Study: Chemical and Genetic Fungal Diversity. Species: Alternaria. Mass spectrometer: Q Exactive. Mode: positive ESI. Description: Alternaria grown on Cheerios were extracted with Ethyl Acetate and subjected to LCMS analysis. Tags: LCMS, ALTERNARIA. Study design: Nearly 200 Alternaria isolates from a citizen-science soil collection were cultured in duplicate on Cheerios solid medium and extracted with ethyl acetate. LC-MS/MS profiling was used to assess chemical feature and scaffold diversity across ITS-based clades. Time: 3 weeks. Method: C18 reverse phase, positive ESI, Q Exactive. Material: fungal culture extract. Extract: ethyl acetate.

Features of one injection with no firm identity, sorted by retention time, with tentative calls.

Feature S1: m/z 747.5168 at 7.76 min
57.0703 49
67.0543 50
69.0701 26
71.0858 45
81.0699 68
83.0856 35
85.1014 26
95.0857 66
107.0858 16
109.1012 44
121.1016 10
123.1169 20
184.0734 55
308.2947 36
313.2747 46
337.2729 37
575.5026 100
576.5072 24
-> Low-mass fragments fit 123.1169 C9H15+, 121.1016 C9H13+, 109.1012 C8H13+, 107.0858 C8H11+, 95.0857 C7H11+, 85.1014 C6H13+, 83.0856 C6H11+, 81.0699 C6H9+, 71.0858 C5H11+, 69.0701 C5H9+, 67.0543 C5H7+, 57.0703 C4H9+. Ranked ion formulas (unconfirmed): C42H71N2O9+ (95% of fragment height). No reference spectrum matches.

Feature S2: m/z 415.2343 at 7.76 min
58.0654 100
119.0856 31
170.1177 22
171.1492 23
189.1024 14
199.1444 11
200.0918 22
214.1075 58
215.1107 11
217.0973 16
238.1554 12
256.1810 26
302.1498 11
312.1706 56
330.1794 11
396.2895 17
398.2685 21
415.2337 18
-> Tentatively Tentoxin, CC(C)CC1NC(=O)C(C)N(C)C(=O)CNC(=O)C(=Cc2ccccc2)N(C)C1=O or a related isomer (C22H30N4O4, [M+H]+). Class: Carboxylic acids and derivatives.
Chance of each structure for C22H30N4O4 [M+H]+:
  Tentoxin, CC(C)CC1NC(=O)C(C)N(C)C(=O)CNC(=O)C(=Cc2ccccc2)N(C)C1=O 51%
  CC(C)CC1NC(=O)C(=Cc2ccccc2)N(C)C(=O)CNC(=O)C(C)N(C)C1=O 4%
  CC(C)CC1NC(=O)CNC(=O)C(=Cc2ccccc2)N(C)C(=O)C(C)N(C)C1=O 3%
  something else 42%
Peak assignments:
  415.2337 precursor
  312.1706 C18H22N3O2+
  302.1498 C16H20N3O3+
  256.1810 C16H22N3+
  238.1554 C12H20N3O2+
  217.0973 C12H13N2O2+
  214.1075 C10H16NO4+
  200.0918 C9H14NO4+
  199.1444 C10H19N2O2+
  189.1024 C11H13N2O+
  171.1492 C9H19N2O+
  170.1177 C9H16NO2+
  119.0856 C9H11+
  58.0654 C3H8N+

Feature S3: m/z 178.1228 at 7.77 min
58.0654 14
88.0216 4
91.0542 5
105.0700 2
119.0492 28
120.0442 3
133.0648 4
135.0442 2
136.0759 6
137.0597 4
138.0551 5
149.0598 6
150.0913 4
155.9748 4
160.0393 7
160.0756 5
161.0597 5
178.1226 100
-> Likely formula C11H15NO ([M+H]+, ion C11H16NO+).
Peak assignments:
  178.1226 precursor
  150.0913 C9H12NO+
  136.0759 C8H10NO+
  133.0648 C9H9O+
  120.0442 C7H6NO+
  119.0492 C8H7O+
  105.0700 C8H9+
  91.0542 C7H7+
  58.0654 C3H8N+

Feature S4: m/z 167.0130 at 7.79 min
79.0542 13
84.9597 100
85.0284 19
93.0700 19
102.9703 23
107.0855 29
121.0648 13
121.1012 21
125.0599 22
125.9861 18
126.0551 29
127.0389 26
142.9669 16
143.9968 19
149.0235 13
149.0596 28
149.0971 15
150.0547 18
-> Tentative composition C11H3O2+. Possibly formed in the source. Some main peaks are unassigned, so the spectrum may be mixed.

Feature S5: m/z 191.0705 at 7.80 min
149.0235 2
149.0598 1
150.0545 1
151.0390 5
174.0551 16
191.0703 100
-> Probably not a sample metabolite as such: calcium adduct ion, CaC5H15N2O3+. This scan alone may not settle the call.

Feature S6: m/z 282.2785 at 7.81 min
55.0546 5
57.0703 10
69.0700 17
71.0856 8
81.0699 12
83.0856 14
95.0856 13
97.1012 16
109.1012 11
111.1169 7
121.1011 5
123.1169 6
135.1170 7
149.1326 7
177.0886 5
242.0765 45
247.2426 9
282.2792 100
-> Ion formula C18H36NO+; adduct and structure open. Class: Fatty Acyls.
Peak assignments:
  282.2792 precursor
  247.2426 C18H31+
  149.1326 C11H17+
  135.1170 C10H15+
  123.1169 C9H15+
  121.1011 C9H13+
  111.1169 C8H15+
  109.1012 C8H13+
  97.1012 C7H13+
  95.0856 C7H11+
  83.0856 C6H11+
  81.0699 C6H9+
  71.0856 C5H11+
  69.0700 C5H9+
  57.0703 C4H9+
  55.0546 C4H7+

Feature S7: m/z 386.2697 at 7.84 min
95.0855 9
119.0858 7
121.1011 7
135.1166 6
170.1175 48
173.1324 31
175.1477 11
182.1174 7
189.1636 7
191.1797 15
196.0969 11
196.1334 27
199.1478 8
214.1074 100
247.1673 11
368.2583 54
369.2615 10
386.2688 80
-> Likely formula C24H35NO3 ([M+H]+, ion C24H36NO3+).
Peak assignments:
  386.2688 precursor
  368.2583 C24H34NO2+
  199.1478 C15H19+
  196.1334 C11H18NO2+
  196.0969 C10H14NO3+
  191.1797 C14H23+
  189.1636 C14H21+
  182.1174 C10H16NO2+
  175.1477 C13H19+
  173.1324 C13H17+
  170.1175 C9H16NO2+
  135.1166 C10H15+
  121.1011 C9H13+
  119.0858 C9H11+
  95.0855 C7H11+

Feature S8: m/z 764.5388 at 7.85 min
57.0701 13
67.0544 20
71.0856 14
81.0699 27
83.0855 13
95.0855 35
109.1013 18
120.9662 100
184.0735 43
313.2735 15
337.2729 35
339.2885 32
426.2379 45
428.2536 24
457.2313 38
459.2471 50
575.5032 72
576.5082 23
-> Low-mass fragments fit 109.1013 C8H13+, 95.0855 C7H11+, 83.0855 C6H11+, 81.0699 C6H9+, 71.0856 C5H11+, 67.0544 C5H7+, 57.0701 C4H9+. Formula: undetermined. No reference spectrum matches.

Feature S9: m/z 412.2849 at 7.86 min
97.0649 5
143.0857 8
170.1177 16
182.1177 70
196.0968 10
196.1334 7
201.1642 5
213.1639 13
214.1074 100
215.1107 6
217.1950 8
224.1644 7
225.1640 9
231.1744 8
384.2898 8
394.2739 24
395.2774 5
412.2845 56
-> Ion formula C26H38NO3+; adduct and structure open. Class: Prenol lipids.
Peak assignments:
  412.2845 precursor
  394.2739 C26H36NO2+
  384.2898 C25H38NO2+
  231.1744 C16H23O+
  225.1640 C17H21+
  224.1644 C13H22NO2+
  217.1950 C16H25+
  213.1639 C16H21+
  201.1642 C15H21+
  196.1334 C11H18NO2+
  196.0968 C10H14NO3+
  182.1177 C10H16NO2+
  170.1177 C9H16NO2+
  143.0857 C11H11+
  97.0649 C6H9O+

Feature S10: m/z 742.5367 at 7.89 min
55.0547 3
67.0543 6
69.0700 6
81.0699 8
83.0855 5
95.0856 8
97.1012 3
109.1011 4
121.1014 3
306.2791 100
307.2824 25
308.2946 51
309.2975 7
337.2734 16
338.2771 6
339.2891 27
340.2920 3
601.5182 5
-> Tentatively LNAPE 18:1/N-18:2, CCCCCC=CCC=CCCCCCCCC(=O)NCCOP(=O)(O)OCC(O)COC(=O)CCCCCCCC=CCCCCCCCC or a related isomer (C41H76NO8P, [M+H]+). Class: Glycerophospholipids.
Chance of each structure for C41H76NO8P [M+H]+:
  LNAPE 18:1/N-18:2, CCCCCC=CCC=CCCCCCCCC(=O)NCCOP(=O)(O)OCC(O)COC(=O)CCCCCCCC=CCCCCCCCC 56%
  something else 44%
Peak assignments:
  601.5182 C39H69O4+
  339.2891 C21H39O3+
  337.2734 C21H37O3+
  308.2946 C20H38NO+
  306.2791 C20H36NO+
  95.0856 C7H11+
  83.0855 C6H11+
  81.0699 C6H9+
  69.0700 C5H9+
  67.0543 C5H7+

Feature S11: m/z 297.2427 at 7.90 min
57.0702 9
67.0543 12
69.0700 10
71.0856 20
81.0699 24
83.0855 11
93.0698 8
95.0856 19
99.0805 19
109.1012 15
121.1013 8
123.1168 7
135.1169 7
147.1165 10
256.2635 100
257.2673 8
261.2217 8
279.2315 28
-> Ion formula C18H33O3+; adduct and structure open.
Peak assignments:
  279.2315 C18H31O2+
  261.2217 C18H29O+
  147.1165 C11H15+
  135.1169 C10H15+
  123.1168 C9H15+
  121.1013 C9H13+
  109.1012 C8H13+
  99.0805 C6H11O+
  95.0856 C7H11+
  93.0698 C7H9+
  83.0855 C6H11+
  81.0699 C6H9+
  71.0856 C5H11+
  69.0700 C5H9+
  67.0543 C5H7+
  57.0702 C4H9+

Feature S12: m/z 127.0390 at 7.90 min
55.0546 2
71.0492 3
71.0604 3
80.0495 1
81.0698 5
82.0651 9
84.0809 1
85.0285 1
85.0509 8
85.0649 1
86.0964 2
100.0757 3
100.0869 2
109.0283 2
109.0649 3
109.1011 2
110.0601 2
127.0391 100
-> Neutral losses: H2O to 109.0283, C2H2O to 85.0285. Low-mass fragments fit 109.0283 C6H5O2+, 85.0285 C4H5O2+, 71.0492 C4H7O+, 55.0546 C4H7+. Formula: undetermined. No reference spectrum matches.

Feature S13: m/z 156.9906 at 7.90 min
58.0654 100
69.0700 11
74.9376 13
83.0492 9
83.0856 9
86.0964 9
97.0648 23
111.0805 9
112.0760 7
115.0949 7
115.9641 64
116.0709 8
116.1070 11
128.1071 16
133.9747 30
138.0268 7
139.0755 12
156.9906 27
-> Formula: undetermined. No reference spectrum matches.

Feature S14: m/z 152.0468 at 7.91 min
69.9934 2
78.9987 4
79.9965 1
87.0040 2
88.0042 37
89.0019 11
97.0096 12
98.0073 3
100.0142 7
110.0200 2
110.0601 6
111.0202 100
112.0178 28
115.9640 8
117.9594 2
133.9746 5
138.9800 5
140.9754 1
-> Tentative composition C6H11KNO+. This ion alone may not settle the call.
Peak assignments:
  111.0202 C4H8KO+

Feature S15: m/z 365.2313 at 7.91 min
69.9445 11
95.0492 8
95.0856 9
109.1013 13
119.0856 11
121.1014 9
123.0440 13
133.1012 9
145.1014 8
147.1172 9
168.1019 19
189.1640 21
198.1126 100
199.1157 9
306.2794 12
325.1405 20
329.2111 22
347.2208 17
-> Likely formula C21H32O5 ([M+H]+, ion C21H33O5+). Some main peaks are unassigned, so the spectrum may be mixed.

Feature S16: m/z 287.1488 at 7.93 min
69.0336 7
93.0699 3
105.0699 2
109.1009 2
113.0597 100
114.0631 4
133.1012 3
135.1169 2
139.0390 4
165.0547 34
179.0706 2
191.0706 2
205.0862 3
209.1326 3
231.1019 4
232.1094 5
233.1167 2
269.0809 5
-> [M+H]+ of C14H22O6; best candidate, uncertain: C=C(C)C(=O)OCCOCCOCCOC(=O)C(=C)C. Class: Carboxylic acids and derivatives.
Chance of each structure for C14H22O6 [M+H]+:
  C=C(C)C(=O)OCCOCCOCCOC(=O)C(=C)C 69%
  something else 31%
Peak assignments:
  113.0597 C6H9O2+
  69.0336 C4H5O+

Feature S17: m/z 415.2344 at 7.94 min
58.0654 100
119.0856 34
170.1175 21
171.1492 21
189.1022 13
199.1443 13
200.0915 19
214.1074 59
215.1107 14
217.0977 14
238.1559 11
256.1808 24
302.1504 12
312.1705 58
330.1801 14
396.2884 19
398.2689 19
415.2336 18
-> Tentatively Tentoxin, CC(C)CC1NC(=O)C(C)N(C)C(=O)CNC(=O)C(=Cc2ccccc2)N(C)C1=O or a related isomer (C22H30N4O4, [M+H]+).
Chance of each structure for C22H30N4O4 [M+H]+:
  Tentoxin, CC(C)CC1NC(=O)C(C)N(C)C(=O)CNC(=O)C(=Cc2ccccc2)N(C)C1=O 70%
  CC(C)CC1NC(=O)C(=Cc2ccccc2)N(C)C(=O)CNC(=O)C(C)N(C)C1=O 3%
  something else 27%
Peak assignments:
  415.2336 precursor
  330.1801 C18H24N3O3+
  312.1705 C18H22N3O2+
  302.1504 C16H20N3O3+
  256.1808 C16H22N3+
  238.1559 C12H20N3O2+
  217.0977 C12H13N2O2+
  214.1074 C10H16NO4+
  200.0915 C9H14NO4+
  199.1443 C10H19N2O2+
  189.1022 C11H13N2O+
  171.1492 C9H19N2O+
  170.1175 C9H16NO2+
  119.0856 C9H11+
  58.0654 C3H8N+

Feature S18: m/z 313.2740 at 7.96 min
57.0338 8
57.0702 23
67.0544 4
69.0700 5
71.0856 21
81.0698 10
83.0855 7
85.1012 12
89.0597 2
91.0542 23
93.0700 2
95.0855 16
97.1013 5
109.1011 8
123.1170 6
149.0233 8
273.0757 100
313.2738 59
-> Ion formula C19H37O3+; adduct and structure open.

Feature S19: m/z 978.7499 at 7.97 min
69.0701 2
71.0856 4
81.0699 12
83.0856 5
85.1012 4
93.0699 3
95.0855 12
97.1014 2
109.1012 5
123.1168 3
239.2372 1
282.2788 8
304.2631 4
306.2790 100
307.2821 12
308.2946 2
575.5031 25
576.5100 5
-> Low-mass fragments fit 109.1012 C8H13+, 95.0855 C7H11+, 81.0699 C6H9+. Formula: undetermined. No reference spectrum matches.

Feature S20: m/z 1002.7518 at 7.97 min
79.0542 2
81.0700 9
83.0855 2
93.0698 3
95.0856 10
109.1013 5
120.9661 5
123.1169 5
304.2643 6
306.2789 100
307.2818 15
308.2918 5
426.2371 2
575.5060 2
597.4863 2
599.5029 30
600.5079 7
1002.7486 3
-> Low-mass fragments fit 95.0856 C7H11+, 81.0700 C6H9+. Formula: undetermined. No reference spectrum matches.

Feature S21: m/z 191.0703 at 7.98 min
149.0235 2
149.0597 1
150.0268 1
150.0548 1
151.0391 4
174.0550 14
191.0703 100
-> Tentative composition C11H11O3+. This ion alone may not settle the call.

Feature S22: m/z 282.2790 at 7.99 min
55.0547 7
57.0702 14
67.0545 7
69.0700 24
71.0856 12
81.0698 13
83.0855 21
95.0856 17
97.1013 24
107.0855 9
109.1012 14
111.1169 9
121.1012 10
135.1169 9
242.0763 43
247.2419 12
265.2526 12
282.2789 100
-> Ion formula C18H36NO+; adduct and structure open. Class: Fatty Acyls.
Peak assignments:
  282.2789 precursor
  265.2526 C18H33O+
  247.2419 C18H31+
  135.1169 C10H15+
  121.1012 C9H13+
  111.1169 C8H15+
  109.1012 C8H13+
  107.0855 C8H11+
  97.1013 C7H13+
  95.0856 C7H11+
  83.0855 C6H11+
  81.0698 C6H9+
  71.0856 C5H11+
  69.0700 C5H9+
  67.0545 C5H7+
  57.0702 C4H9+
  55.0547 C4H7+

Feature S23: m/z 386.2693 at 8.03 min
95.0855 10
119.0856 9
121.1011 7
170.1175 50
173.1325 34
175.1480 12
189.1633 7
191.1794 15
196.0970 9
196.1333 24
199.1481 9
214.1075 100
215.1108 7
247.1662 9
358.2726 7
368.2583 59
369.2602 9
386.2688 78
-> Likely formula C24H35NO3 ([M+H]+, ion C24H36NO3+).
Peak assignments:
  386.2688 precursor
  368.2583 C24H34NO2+
  199.1481 C15H19+
  196.1333 C11H18NO2+
  196.0970 C10H14NO3+
  191.1794 C14H23+
  189.1633 C14H21+
  175.1480 C13H19+
  173.1325 C13H17+
  170.1175 C9H16NO2+
  121.1011 C9H13+
  119.0856 C9H11+
  95.0855 C7H11+

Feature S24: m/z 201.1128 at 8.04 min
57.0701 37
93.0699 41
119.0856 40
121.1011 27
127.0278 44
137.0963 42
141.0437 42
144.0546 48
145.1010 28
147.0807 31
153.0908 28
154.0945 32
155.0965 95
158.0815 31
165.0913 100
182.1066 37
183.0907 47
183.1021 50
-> Likely formula C10H16O4 ([M+H]+, ion C10H17O4+).

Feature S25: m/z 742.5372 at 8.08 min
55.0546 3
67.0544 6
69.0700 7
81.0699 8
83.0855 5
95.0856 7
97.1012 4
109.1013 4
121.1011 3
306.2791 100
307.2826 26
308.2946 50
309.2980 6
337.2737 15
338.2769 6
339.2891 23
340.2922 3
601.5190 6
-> Tentatively LNAPE 18:1/N-18:2, CCCCCC=CCC=CCCCCCCCC(=O)NCCOP(=O)(O)OCC(O)COC(=O)CCCCCCCC=CCCCCCCCC or a related isomer (C41H76NO8P, [M+H]+).
Chance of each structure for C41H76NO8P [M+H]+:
  LNAPE 18:1/N-18:2, CCCCCC=CCC=CCCCCCCCC(=O)NCCOP(=O)(O)OCC(O)COC(=O)CCCCCCCC=CCCCCCCCC 56%
  something else 44%
Peak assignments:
  601.5190 C39H69O4+
  339.2891 C21H39O3+
  337.2737 C21H37O3+
  308.2946 C20H38NO+
  306.2791 C20H36NO+
  95.0856 C7H11+
  83.0855 C6H11+
  81.0699 C6H9+
  69.0700 C5H9+
  67.0544 C5H7+
